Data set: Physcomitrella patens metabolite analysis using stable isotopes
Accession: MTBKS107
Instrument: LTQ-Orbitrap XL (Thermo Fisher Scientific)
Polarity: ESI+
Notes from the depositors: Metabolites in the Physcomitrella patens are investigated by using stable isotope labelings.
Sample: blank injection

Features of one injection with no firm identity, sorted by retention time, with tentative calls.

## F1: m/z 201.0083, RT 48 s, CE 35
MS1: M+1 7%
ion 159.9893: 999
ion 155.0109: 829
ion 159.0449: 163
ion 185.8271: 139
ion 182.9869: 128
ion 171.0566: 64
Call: Reads as inorganic or metal-containing ion. This scan alone may not settle the call. Estimated probability 0.78.

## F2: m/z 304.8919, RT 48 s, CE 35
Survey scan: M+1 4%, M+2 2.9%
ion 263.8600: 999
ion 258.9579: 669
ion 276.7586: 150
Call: Reads as inorganic or metal-containing ion. Estimated probability 0.65.

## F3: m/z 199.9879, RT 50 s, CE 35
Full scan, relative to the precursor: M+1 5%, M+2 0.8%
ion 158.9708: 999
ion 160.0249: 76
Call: Reads as inorganic or metal-containing ion. Estimated probability 0.65.

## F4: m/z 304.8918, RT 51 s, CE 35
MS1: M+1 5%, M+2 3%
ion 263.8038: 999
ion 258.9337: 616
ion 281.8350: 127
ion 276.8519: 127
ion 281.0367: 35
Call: Reads as inorganic or metal-containing ion. Estimated probability 0.65.

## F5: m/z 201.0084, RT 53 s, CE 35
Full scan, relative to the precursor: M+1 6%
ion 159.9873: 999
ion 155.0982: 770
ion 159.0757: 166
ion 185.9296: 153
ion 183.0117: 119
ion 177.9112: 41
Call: Reads as inorganic or metal-containing ion. This scan alone may not settle the call. Estimated probability 0.78.

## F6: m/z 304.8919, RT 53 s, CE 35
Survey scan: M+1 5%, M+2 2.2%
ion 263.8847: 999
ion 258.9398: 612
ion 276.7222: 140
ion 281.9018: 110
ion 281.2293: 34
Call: Reads as inorganic or metal-containing ion. Estimated probability 0.65.

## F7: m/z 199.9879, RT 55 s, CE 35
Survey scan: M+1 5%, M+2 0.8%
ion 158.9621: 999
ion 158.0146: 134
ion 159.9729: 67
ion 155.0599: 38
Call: Reads as inorganic or metal-containing ion. Estimated probability 0.65.

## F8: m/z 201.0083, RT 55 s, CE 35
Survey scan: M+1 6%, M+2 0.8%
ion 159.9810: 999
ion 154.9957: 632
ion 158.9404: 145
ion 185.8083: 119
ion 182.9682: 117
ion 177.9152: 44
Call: Reads as inorganic or metal-containing ion. Estimated probability 0.65.

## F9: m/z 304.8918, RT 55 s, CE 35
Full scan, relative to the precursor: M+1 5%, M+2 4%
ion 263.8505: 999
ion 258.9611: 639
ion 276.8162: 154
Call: Reads as inorganic or metal-containing ion. Estimated probability 0.80.

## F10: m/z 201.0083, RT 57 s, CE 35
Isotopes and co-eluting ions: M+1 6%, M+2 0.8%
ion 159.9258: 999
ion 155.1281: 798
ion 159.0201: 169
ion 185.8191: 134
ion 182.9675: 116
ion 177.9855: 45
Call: Reads as inorganic or metal-containing ion. This scan alone may not settle the call. Estimated probability 0.78.

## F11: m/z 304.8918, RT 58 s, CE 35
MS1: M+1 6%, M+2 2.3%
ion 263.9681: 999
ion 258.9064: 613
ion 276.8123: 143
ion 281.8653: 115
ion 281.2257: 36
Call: Reads as inorganic or metal-containing ion. Estimated probability 0.65.

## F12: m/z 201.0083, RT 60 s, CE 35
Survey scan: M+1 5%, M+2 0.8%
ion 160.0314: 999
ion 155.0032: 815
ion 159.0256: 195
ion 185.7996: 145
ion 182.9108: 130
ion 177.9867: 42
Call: Reads as inorganic or metal-containing ion. This scan alone may not settle the call. Estimated probability 0.78.

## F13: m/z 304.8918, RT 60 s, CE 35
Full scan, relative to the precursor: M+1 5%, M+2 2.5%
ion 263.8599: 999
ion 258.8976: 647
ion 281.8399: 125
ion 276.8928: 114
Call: Reads as inorganic or metal-containing ion. Estimated probability 0.65.

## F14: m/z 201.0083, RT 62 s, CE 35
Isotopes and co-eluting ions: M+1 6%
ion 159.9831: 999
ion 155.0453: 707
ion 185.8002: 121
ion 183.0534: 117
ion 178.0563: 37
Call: Reads as inorganic or metal-containing ion. This scan alone may not settle the call. Estimated probability 0.78.

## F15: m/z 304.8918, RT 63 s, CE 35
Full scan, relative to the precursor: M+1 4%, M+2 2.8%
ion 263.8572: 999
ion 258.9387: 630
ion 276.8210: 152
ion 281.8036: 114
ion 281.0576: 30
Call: Reads as inorganic or metal-containing ion. Estimated probability 0.65.
